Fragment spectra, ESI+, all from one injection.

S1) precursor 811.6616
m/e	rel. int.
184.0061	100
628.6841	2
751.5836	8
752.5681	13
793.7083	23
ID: A weak lead: SM 42:3;O2, C47H91N2O6P, [M+H]+. This ion alone may not settle the call. Confidence 0.61. Observed at 58.9 min.

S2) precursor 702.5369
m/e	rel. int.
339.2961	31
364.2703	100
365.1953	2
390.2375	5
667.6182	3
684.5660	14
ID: Tentative composition C39H77NO7P+. Likely class: Glycerophospholipids. Confidence 0.87. Observed at 59.0 min.
Annotated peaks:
  390.2375 C19H37NO5P+

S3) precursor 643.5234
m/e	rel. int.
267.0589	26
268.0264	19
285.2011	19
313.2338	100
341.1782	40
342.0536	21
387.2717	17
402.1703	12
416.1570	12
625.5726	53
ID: The ion is C41H71O5+. This scan alone may not settle the call. Some main peaks are unassigned, so the spectrum may be mixed. Observed at 59.5 min.

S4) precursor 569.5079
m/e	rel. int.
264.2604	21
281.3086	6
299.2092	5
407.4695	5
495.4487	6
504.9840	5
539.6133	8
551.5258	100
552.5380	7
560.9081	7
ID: Tentative composition C35H69O5+. This scan alone may not settle the call. Some main peaks are unassigned, so the spectrum may be mixed. Observed at 60.2 min.

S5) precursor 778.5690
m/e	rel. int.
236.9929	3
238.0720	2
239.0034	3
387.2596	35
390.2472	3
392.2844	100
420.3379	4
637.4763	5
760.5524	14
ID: The ion is C45H81NO7P+. This scan alone may not settle the call. Observed at 59.0 min.

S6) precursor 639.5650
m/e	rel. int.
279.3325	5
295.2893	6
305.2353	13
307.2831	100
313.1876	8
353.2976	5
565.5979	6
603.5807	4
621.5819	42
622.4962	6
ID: Tentative composition C43H75O3+. This scan alone may not settle the call. Some main peaks are unassigned, so the spectrum may be mixed. Observed at 60.0 min.

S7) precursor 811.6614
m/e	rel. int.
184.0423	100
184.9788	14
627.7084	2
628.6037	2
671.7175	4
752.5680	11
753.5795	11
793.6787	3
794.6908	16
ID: A weak lead: SM 42:3;O2, C47H91N2O6P, [M+H]+. This ion alone may not settle the call. Confidence 0.55. Observed at 59.8 min.

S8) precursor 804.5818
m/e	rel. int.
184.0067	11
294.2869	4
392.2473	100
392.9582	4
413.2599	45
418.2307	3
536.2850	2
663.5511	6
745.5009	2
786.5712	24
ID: Tentative composition C47H83NO7P+. This scan alone may not settle the call. Confidence 0.72. Observed at 59.2 min.

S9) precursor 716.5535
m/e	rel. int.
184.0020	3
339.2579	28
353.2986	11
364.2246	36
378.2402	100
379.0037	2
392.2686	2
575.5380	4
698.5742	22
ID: The ion is C40H79NO7P+. This scan alone may not settle the call. Observed at 58.9 min.

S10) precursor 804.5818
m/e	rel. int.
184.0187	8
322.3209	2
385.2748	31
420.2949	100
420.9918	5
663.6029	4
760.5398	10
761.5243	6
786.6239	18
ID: Tentative composition C47H83NO7P+. Observed at 60.2 min.

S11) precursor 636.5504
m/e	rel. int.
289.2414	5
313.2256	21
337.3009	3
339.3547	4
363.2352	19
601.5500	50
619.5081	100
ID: Tentative composition C39H74NO5+. This scan alone may not settle the call. Some main peaks are unassigned, so the spectrum may be mixed. Observed at 59.3 min.

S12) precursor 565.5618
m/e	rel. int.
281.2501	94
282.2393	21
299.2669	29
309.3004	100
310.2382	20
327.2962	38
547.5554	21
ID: The ion is C36H73N2O2+. This scan alone may not settle the call. Observed at 59.6 min.

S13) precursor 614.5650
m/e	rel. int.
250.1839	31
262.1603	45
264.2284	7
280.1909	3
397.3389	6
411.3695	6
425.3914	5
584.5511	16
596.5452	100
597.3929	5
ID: Tentative composition C37H76NO5+. This scan alone may not settle the call. Some main peaks are unassigned, so the spectrum may be mixed. Observed at 60.3 min.

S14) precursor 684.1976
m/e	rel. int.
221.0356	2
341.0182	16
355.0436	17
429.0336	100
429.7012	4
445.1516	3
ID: Reads as siloxane background ion. This scan alone may not settle the call. Confidence 0.93. Observed at 60.3 min.

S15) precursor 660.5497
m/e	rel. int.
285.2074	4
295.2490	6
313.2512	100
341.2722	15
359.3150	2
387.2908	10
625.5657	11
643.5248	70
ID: Tentative composition C41H74NO5+. Observed at 59.5 min.
Annotated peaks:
  643.5248 C41H71O5+ (NH3 lost)
  313.2512 C22H33O+

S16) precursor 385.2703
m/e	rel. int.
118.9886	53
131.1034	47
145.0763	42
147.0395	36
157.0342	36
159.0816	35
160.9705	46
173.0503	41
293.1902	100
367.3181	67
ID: The ion is C25H37O3+. This scan alone may not settle the call. Some main peaks are unassigned, so the spectrum may be mixed. Observed at 60.0 min.

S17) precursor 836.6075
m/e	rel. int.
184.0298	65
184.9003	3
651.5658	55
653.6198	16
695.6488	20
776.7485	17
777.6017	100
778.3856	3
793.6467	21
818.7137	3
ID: Tentative composition C46H88NNaO8P+. This ion alone may not settle the call. Confidence 0.56. Observed at 58.8 min.
Annotated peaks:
  695.6488 C44H87O5+

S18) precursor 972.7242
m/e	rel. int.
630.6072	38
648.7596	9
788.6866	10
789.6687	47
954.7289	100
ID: Tentative composition C54H102NO13+. Observed at 59.3 min.

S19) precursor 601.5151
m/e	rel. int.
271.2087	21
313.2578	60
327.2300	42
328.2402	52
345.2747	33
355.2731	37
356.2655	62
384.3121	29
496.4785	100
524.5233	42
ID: Tentative composition C39H69O4+. This scan alone may not settle the call. Some main peaks are unassigned, so the spectrum may be mixed. Observed at 59.7 min.

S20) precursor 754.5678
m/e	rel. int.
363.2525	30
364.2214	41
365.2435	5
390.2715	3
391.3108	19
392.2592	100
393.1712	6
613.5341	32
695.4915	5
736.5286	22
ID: Tentative composition C43H81NO7P+. Confidence 0.56. Observed at 59.8 min.
Annotated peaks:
  365.2435 C18H38O5P+
  364.2214 C17H35NO5P+
  363.2525 C22H35O4+

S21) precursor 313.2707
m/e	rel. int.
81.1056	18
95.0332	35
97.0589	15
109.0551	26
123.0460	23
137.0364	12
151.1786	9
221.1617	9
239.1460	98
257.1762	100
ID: The ion is C19H37O3+. This scan alone may not settle the call. Some main peaks are unassigned, so the spectrum may be mixed. Observed at 60.2 min.

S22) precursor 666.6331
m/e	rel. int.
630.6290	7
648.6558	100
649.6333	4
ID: The ion is C42H84NO4+. This scan alone may not settle the call. Some main peaks are unassigned, so the spectrum may be mixed. Observed at 59.4 min.

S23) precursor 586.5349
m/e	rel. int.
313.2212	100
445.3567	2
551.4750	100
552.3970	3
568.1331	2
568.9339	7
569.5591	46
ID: Tentative composition C35H72NO5+. This scan alone may not settle the call. Some main peaks are unassigned, so the spectrum may be mixed. Observed at 60.1 min.

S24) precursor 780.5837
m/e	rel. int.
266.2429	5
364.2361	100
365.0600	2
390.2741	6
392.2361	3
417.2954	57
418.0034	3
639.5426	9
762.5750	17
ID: The ion is C45H83NO7P+. Likely class: Glycerophospholipids. This scan alone may not settle the call. Confidence 0.95. Observed at 59.5 min.
Annotated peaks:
  762.5750 C45H81NO6P+ (H2O lost)
  639.5426 C39H76O4P+
  390.2741 C20H41NO4P+

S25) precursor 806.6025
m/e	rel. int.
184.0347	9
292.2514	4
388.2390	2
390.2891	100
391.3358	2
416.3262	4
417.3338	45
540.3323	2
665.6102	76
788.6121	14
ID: Tentative composition C47H85NO7P+. Likely class: Glycerophospholipids. This scan alone may not settle the call. Confidence 0.90. Observed at 59.6 min.
Annotated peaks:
  417.3338 C27H45O3+
  416.3262 C23H47NO3P+

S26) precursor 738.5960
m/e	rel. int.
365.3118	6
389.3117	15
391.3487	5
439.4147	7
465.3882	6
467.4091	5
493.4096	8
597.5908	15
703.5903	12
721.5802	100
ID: Tentative composition C47H80NO5+. Observed at 60.2 min.

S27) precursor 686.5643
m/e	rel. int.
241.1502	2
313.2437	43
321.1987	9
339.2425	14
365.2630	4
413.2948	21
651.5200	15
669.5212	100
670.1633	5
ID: Tentative composition C43H76NO5+. This scan alone may not settle the call. Some main peaks are unassigned, so the spectrum may be mixed. Observed at 59.5 min.

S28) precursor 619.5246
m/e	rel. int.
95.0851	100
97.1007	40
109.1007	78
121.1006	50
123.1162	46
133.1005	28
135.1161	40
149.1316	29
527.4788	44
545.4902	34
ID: Tentative composition C39H71O5+. Observed at 58.8 min.
Annotated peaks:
  545.4902 C36H65O3+ (C3H6O2 lost)
  527.4788 C36H63O2+ (C3H8O3 lost)
  149.1316 C11H17+
  135.1161 C10H15+
  133.1005 C10H13+
  123.1162 C9H15+
  121.1006 C9H13+
  109.1007 C8H13+
  97.1007 C7H13+
  95.0851 C7H11+

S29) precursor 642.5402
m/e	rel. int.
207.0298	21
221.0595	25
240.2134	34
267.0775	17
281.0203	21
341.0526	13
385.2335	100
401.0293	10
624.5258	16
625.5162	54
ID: Tentative composition C41H72NO4+. Some main peaks are unassigned, so the spectrum may be mixed. Observed at 59.9 min.

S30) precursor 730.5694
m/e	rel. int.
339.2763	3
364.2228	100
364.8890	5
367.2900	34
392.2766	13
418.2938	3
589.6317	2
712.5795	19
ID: Tentative composition C41H81NO7P+. This scan alone may not settle the call. Confidence 0.71. Observed at 60.1 min.
Annotated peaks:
  392.2766 C23H38NO4+
  364.2228 C17H35NO5P+

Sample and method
Sample origin: Mus musculus
Preparation in this study: Modified Folch chloroform-methanol-water extraction; lipid layer in methanol; nanoUPLC HSS T3 column, 90 min gradient; Velos Orbitrap, HCD and CID, positive mode.
Material: lung
Strain: C57BL/6J
Method: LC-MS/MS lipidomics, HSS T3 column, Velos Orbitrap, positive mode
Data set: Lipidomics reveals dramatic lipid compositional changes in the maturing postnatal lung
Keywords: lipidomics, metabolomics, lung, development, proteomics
